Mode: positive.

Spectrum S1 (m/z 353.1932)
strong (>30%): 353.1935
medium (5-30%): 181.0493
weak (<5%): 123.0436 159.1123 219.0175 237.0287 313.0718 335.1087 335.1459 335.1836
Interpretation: C17H30NaO6+; most likely C17H30O6 as [M+Na]+. No structure assigned. This scan alone may not settle the call. RT = 2.7 min.
Assigned peaks: 353.1935 = C17H30NaO6+ (precursor); 335.1836 = C17H28NaO5+ (loss of H2O); 181.0493 = C9H9O4+; 123.0436 = C7H7O2+

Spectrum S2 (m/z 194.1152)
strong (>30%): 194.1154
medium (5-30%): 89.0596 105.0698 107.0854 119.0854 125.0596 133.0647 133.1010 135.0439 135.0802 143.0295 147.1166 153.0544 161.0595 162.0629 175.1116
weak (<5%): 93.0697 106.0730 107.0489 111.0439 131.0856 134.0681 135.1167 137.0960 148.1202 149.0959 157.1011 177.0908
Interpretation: The ion is C9H17NNaO2+. Another ion of the same compound would help confirm this. RT = 2.8 min

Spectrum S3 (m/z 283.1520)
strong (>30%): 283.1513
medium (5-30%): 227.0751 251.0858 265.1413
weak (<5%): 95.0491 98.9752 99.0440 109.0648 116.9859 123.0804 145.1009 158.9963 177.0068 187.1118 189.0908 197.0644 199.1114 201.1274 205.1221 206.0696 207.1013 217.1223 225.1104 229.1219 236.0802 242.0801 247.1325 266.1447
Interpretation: Losses from the precursor: H2O to 265.1413. Fragments with one fitting formula: 123.0804 C8H11O+, 99.0440 C5H7O2+, 95.0491 C6H7O+. No formula scored well. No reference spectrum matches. RT = 2.8 min

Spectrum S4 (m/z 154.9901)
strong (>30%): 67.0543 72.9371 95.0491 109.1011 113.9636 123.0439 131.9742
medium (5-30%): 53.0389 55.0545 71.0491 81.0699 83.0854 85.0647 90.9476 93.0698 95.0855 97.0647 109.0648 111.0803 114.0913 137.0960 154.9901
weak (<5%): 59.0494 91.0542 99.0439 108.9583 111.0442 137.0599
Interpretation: Likely iron adduct ion: FeC4H7N2O+. This scan alone may not settle the call. RT = 2.8 min

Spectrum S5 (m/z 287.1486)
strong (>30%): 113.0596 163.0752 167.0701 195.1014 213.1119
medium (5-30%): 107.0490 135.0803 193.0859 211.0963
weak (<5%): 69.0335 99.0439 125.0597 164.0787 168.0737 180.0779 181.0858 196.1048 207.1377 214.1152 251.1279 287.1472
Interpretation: Tentative composition C14H23O6+. RT = 2.7 min.
Assigned peaks: 287.1472 = C14H23O6+ (precursor); 213.1119 = C11H17O4+ (loss of C3H6O2); 211.0963 = C11H15O4+ (loss of C3H8O2); 195.1014 = C11H15O3+ (loss of C3H8O3); 193.0859 = C11H13O3+ (loss of C3H10O3); 167.0701 = C9H11O3+; 135.0803 = C9H11O+; 113.0596 = C6H9O2+; 107.0490 = C7H7O+
Chance of each structure for C14H22O6 [M+H]+: 0.11 C=C(C)C(=O)OCCOCCOCCOC(=O)C(=C)C; 0.89 none of these

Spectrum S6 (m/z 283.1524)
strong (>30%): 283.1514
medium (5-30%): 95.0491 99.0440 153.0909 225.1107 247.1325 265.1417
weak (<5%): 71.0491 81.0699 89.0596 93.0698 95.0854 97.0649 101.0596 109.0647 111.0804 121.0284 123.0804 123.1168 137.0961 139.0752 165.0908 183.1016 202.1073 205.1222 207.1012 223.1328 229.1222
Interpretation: Losses from the precursor: H2O to 265.1417. Fragments with one fitting formula: 137.0961 C9H13O+, 123.1168 C9H15+, 123.0804 C8H11O+, 111.0804 C7H11O+, 109.0647 C7H9O+, 101.0596 C5H9O2+, 99.0440 C5H7O2+, 97.0649 C6H9O+, 95.0854 C7H11+, 95.0491 C6H7O+, 93.0698 C7H9+, 89.0596 C4H9O2+, 81.0699 C6H9+, 71.0491 C4H7O+. No formula scored well. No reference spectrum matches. RT = 2.9 min

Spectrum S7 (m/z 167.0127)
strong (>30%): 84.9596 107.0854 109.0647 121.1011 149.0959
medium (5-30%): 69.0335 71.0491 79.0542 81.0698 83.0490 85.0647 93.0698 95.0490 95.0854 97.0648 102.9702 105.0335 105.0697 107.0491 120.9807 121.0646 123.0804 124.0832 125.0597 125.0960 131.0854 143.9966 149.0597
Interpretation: Reads as inorganic or metal-containing ion. This scan alone may not settle the call. RT = 2.9 min

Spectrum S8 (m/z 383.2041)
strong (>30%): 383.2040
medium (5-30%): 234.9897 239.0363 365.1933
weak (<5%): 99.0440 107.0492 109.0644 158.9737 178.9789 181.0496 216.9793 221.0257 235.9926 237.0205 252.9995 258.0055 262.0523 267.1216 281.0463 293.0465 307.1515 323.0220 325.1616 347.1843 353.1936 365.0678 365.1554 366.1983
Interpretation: C18H32NaO7+; most likely C18H32O7 as [M+Na]+. No structure assigned. RT = 2.8 min

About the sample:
Source given for the study: built environment
Acquired on: Q Exactive
Study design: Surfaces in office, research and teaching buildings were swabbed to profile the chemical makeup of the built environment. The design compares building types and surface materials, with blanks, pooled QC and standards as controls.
Material: plastic surface swab
Surface location: garbage_can
Method: C18 positive ESI Q Exactive Plus
Setting: teaching building
Extract: 50% ethanol
Title: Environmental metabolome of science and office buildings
